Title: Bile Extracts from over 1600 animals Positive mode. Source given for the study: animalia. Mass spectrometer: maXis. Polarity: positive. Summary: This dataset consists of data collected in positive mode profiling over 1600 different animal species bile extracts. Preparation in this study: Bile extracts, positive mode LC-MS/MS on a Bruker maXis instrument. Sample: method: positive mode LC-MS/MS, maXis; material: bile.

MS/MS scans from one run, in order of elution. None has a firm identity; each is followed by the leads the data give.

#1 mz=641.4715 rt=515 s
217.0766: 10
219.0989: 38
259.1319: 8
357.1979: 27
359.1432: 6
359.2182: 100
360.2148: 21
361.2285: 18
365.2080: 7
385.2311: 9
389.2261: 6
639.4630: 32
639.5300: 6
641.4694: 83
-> Best ion formula, uncertain: C40H65O6+. This scan alone may not settle the call.
Peak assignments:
  m/z 219.0989 C13H15O3+
  m/z 259.1319 C16H19O3+
  m/z 359.2182 C22H31O4+
  m/z 641.4694 C40H65O6+ (precursor)

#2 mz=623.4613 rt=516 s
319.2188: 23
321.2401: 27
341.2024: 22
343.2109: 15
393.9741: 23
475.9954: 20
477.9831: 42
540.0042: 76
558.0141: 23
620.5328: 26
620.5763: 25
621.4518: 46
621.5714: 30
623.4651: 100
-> Best ion formula, uncertain: C40H63O5+. This ion alone may not settle the call.

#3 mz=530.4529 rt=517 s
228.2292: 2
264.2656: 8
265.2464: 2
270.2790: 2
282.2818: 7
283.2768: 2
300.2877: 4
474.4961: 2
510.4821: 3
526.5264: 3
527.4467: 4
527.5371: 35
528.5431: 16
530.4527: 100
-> Composition C32H61NNaO3+; not identified further. This ion alone may not settle the call.

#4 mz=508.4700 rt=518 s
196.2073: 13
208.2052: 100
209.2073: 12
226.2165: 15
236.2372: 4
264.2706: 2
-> Tentatively the lipid Cer 32:2;O2 (C32H61NO3, [M+H]+).
Peak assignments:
  m/z 196.2073 C13H26N+
  m/z 208.2052 C14H26N+
  m/z 226.2165 C14H28NO+
  m/z 236.2372 C16H30N+

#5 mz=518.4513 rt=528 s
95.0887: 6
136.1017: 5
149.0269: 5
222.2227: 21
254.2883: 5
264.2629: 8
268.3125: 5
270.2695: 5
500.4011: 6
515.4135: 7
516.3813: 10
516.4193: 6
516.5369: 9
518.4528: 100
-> Composition C31H61NNaO3+; not identified further. This ion alone may not settle the call.

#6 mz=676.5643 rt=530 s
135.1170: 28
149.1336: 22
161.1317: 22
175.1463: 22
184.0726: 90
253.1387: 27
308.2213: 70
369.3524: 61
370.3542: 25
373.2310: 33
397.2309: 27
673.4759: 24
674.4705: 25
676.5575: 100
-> Small ions: 149.1336 C11H17+, 135.1170 C10H15+.

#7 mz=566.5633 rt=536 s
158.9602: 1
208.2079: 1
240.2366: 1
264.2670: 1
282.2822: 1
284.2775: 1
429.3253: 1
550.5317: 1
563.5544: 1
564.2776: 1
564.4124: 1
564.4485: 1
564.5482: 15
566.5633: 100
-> Tentative formulas, best first: C40H72N+ (37% of fragment height).

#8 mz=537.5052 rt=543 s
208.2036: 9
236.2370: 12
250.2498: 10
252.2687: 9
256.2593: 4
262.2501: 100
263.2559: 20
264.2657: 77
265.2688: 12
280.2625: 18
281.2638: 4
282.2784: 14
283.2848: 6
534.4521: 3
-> Likely the lipid Cer 34:2;O2 (C34H65NO3, [M+H]+). What was isolated is the M+1 isotope of that ion.
